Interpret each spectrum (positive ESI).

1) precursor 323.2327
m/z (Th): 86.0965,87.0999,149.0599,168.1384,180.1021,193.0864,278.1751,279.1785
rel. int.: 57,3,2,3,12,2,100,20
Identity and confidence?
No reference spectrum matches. Ranked ion formulas (unconfirmed): C18H31N2O3+ (score 0.85, explains 79%). Top candidate: [M+H]+ of C18H30N2O3. If C18H31N2O3+: fragments: 278.1751 C16H24NO3+, 180.1021 C10H14NO2+, 86.0965 C5H12N+. Precursor loses C2H7N to 278.1751. RT 218 s.

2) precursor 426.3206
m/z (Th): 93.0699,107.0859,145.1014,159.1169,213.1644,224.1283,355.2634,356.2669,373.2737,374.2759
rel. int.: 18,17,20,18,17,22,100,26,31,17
annotation: C7H9+,C8H11+,C11H13+,C12H15+,C16H21+,C12H18NO3+,C24H35O2+ (H9NO3 lost),-,C24H37O3+ (2 H2O + NH3 lost),-
Which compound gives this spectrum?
Ion formula probably C24H44NO5+. Likely class: Steroids and steroid derivatives. Estimated probability 0.86. RT 218 s.

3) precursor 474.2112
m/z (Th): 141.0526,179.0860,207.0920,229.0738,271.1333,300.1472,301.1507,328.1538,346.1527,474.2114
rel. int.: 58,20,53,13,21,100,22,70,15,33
annotation: C5H10NaO3+,C14H11+,C14H11N2+,C14H10N2Na+,C17H19O3+,C18H19N3Na+,-,C18H19N5Na+,-,C24H29N5NaO4+ precursor
Best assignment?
[M+Na]+ of C24H29N5O4, probably Valeryl-4-hydroxyvalsartan, CC(O)CCC(=O)N(Cc1ccc(-c2ccccc2-c2nn[nH]n2)cc1)C(C(=O)O)C(C)C. Likely class: Carboxylic acids and derivatives. Estimated probability 0.73. RT 219 s.
Ranked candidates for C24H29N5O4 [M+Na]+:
  Valeryl-4-hydroxyvalsartan, CC(O)CCC(=O)N(Cc1ccc(-c2ccccc2-c2nn[nH]n2)cc1)C(C(=O)O)C(C)C (73%)
  other (27%)

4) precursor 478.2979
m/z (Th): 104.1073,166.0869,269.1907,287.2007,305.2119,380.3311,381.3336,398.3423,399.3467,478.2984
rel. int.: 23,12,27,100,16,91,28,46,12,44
annotation: C5H14NO+,C9H12NO2+,C19H25O+,C19H27O2+,C19H29O3+,C27H42N+ (H2O4S lost),-,C27H44NO+ (SO3 lost),-,C27H44NO4S+ precursor
What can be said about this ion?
Ion formula probably C27H44NO4S+. Estimated probability 0.57. RT 221 s.

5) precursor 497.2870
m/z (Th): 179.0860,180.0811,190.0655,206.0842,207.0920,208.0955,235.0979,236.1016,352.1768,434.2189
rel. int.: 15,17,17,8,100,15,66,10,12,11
annotation: C14H11+,C13H10N+,C14H8N+,-,C14H11N2+,-,C14H11N4+,-,C19H22N5O2+,C24H28N5O3+ (C2H9NO lost)
Best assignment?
C26H37N6O4+; most likely C26H33N5O4 as [M+NH4]+. No structure assigned. Likely class: Carboxylic acids and derivatives. Estimated probability 0.81. RT 222 s.

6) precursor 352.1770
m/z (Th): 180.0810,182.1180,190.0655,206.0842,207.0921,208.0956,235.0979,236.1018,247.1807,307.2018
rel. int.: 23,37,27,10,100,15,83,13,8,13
annotation: C13H10N+,C10H16NO2+,C14H8N+,-,C14H11N2+,-,C14H11N4+,-,-,-
What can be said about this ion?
Tentatively CC(C)C(NCc1ccc(-c2ccccc2-c2nn[nH]n2)cc1)C(=O)O (C19H21N5O2, [M+H]+). Estimated probability 0.60. RT 223 s.
Ranked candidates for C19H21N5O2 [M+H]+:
  CC(C)C(NCc1ccc(-c2ccccc2-c2nn[nH]n2)cc1)C(=O)O (60%)
  other (40%)

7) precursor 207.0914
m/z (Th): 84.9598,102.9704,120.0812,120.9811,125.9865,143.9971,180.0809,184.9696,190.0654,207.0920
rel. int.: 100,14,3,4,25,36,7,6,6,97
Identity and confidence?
Probably not a sample metabolite as such: calcium adduct ion, CaC8H15N4+. Estimated probability 0.71. RT 223 s.

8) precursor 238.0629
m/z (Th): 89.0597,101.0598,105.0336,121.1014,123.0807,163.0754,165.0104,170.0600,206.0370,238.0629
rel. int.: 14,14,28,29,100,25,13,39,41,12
annotation: -,C5H9O2+,C7H5O+,C9H13+,C8H11O+,C10H11O2+ (C2H2ClN lost),C9H6ClO+ (C3H7NO lost),C11H8NO+ (CH5ClO lost),C11H9ClNO+ (CH4O lost),C12H13ClNO2+ precursor
What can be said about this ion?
Ion formula probably C12H13ClNO2+. Estimated probability 0.53. RT 224 s.
